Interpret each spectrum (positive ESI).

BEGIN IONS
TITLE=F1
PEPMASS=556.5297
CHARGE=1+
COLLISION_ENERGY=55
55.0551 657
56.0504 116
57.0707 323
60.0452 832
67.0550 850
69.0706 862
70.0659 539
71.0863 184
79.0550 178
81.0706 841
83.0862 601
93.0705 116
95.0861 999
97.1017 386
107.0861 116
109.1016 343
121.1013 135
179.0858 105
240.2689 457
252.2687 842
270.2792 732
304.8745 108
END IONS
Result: Ion C34H70NO4+, likely [M+H]+ of C34H69NO4; structure open. Elutes at 15.9 min.
Assigned peaks: 55.0551 C4H7+ | 56.0504 C3H6N+ | 57.0707 C4H9+ | 60.0452 C2H6NO+ | 67.0550 C5H7+ | 69.0706 C5H9+ | 70.0659 C4H8N+ | 71.0863 C5H11+ | 79.0550 C6H7+ | 81.0706 C6H9+ | 83.0862 C6H11+ | 93.0705 C7H9+ | 95.0861 C7H11+ | 97.1017 C7H13+ | 107.0861 C8H11+ | 109.1016 C8H13+ | 121.1013 C9H13+ | 240.2689 C16H34N+

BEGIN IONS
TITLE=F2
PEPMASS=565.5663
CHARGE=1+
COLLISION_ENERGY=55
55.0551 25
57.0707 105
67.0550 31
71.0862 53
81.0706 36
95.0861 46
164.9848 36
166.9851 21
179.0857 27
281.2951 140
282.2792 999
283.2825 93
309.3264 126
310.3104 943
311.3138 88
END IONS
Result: The ion is C36H73N2O2+. Elutes at 16.0 min.

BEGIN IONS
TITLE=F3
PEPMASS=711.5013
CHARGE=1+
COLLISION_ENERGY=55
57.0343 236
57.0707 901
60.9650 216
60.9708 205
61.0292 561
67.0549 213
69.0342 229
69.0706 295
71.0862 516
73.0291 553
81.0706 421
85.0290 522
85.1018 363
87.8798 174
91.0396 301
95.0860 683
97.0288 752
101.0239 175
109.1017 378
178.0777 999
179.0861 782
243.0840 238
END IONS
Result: Low-mass fragments fit 109.1017 C8H13+, 101.0239 C4H5O3+, 97.0288 C5H5O2+, 95.0860 C7H11+, 91.0396 C3H7O3+, 85.1018 C6H13+, 85.0290 C4H5O2+, 81.0706 C6H9+, 73.0291 C3H5O2+, 71.0862 C5H11+, 69.0706 C5H9+, 69.0342 C4H5O+, 67.0549 C5H7+, 61.0292 C2H5O2+, 57.0343 C3H5O+. Elutes at 16.1 min.

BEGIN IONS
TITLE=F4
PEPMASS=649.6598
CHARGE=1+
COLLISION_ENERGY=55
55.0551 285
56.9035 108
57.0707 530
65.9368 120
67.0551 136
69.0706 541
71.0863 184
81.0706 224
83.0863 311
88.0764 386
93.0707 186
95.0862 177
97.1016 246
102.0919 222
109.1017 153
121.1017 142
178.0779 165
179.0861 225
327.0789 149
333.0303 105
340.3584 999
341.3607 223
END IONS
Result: Low-mass fragments fit 121.1017 C9H13+, 109.1017 C8H13+, 102.0919 C5H12NO+, 97.1016 C7H13+, 95.0862 C7H11+, 93.0707 C7H9+, 88.0764 C4H10NO+, 83.0863 C6H11+, 81.0706 C6H9+, 71.0863 C5H11+, 69.0706 C5H9+, 67.0551 C5H7+. Elutes at 15.8 min.

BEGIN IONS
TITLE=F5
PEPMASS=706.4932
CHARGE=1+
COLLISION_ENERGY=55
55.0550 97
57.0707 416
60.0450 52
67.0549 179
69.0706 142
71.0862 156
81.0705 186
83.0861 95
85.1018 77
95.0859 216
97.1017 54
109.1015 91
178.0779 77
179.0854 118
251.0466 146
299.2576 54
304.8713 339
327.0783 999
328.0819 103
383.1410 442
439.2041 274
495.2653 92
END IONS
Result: Low-mass fragments fit 109.1015 C8H13+, 97.1017 C7H13+, 95.0859 C7H11+, 85.1018 C6H13+, 83.0861 C6H11+, 81.0705 C6H9+, 71.0862 C5H11+, 69.0706 C5H9+, 67.0549 C5H7+, 60.0450 C2H6NO+, 57.0707 C4H9+. Elutes at 15.9 min.

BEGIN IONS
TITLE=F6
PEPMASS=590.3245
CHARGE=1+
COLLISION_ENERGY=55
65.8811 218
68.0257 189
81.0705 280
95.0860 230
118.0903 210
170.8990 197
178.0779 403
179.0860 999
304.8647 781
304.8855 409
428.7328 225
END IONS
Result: Low-mass fragments fit 95.0860 C7H11+, 81.0705 C6H9+. Elutes at 16.0 min.

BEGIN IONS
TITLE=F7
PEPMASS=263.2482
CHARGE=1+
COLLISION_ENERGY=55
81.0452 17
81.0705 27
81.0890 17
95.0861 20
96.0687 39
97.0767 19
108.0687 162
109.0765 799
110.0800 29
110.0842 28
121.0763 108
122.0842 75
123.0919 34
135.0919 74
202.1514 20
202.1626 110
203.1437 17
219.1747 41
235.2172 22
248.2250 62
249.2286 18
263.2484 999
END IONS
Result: Best ion formula, uncertain: C17H31N2+. Elutes at 15.7 min.
Assigned peaks: 108.0687 C6H8N2+• | 109.0765 C6H9N2+ | 121.0763 C7H9N2+ | 123.0919 C7H11N2+ | 135.0919 C8H11N2+ | 263.2484 C17H31N2+ precursor

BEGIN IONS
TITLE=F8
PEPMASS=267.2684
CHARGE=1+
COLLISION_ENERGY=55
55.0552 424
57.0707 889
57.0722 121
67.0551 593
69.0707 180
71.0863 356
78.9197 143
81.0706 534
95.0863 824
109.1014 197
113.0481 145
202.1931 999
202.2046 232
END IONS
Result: The ion is C18H35O+. Elutes at 15.5 min.
Assigned peaks: 55.0552 C4H7+ | 57.0707 C4H9+ | 67.0551 C5H7+ | 69.0707 C5H9+ | 71.0863 C5H11+ | 81.0706 C6H9+ | 95.0863 C7H11+ | 109.1014 C8H13+

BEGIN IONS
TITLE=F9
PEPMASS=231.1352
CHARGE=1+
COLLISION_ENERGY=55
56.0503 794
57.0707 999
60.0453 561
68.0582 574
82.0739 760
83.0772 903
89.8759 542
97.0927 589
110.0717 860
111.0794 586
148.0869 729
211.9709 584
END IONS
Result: Best ion formula, uncertain: C11H15N6+. Another ion of the same compound would help confirm this. Elutes at 15.8 min.

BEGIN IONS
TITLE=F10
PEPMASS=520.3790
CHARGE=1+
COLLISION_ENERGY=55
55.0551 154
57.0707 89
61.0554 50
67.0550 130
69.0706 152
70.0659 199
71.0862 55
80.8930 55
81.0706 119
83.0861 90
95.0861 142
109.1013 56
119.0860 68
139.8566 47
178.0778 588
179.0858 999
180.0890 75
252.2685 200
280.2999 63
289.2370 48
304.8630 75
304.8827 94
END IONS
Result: Low-mass fragments fit 119.0860 C9H11+, 109.1013 C8H13+, 95.0861 C7H11+, 83.0861 C6H11+, 81.0706 C6H9+, 71.0862 C5H11+, 70.0659 C4H8N+, 69.0706 C5H9+, 67.0550 C5H7+. Elutes at 16.0 min.

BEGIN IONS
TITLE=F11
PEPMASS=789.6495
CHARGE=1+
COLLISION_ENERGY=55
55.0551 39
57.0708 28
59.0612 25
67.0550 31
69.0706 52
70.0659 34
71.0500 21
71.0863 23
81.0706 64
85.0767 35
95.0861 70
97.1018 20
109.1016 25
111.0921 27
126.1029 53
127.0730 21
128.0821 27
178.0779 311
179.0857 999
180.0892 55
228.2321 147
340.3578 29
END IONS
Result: Low-mass fragments fit 126.1029 C6H12N3+, 95.0861 C7H11+, 81.0706 C6H9+, 69.0706 C5H9+. Elutes at 16.1 min.

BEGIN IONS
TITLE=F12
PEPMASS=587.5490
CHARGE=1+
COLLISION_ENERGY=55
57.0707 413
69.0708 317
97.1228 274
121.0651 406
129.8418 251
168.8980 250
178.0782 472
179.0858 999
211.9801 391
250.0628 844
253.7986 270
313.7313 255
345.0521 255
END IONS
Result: The ion is C36H72N2NaO2+. Another ion of the same compound would help confirm this. Elutes at 15.9 min.

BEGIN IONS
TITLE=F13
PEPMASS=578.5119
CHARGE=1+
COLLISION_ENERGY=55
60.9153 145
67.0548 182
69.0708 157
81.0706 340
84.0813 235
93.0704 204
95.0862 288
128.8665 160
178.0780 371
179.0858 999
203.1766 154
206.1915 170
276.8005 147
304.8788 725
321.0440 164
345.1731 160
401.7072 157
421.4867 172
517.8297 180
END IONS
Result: The ion is C34H69NNaO4+. Another ion of the same compound would help confirm this. Elutes at 16.0 min.

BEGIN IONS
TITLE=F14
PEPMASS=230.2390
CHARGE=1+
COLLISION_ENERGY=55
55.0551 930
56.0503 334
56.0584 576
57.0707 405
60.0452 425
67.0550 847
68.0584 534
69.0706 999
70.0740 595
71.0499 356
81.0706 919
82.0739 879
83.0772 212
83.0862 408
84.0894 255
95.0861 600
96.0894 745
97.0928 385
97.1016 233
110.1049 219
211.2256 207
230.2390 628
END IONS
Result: No annotation. Elutes at 15.9 min.

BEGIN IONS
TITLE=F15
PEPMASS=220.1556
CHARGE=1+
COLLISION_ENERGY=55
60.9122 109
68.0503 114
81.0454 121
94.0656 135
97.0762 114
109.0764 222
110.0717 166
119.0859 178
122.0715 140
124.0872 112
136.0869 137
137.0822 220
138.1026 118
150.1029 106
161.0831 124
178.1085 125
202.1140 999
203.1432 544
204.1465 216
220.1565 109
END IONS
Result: Low-mass fragments fit 161.0831 C8H9N4+, 150.1029 C8H12N3+, 124.0872 C6H10N3+, 122.0715 C6H8N3+, 110.0717 C5H8N3+, 109.0764 C6H9N2+, 97.0762 C5H9N2+, 81.0454 C4H5N2+. The spectrum may be mixed. Elutes at 15.6 min.

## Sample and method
Organism or sample type: Bacteroides fragilis
MS platform: Thermo Q-Exactive HF
Sample: strain: ATCC 25285; method: Fmoc-derivatization-LC-HRMS; time: 24 h; material: microbial cells; treatment: 13C-labelled inulin tracer; sample source: Bacteroides fragilis cells
Data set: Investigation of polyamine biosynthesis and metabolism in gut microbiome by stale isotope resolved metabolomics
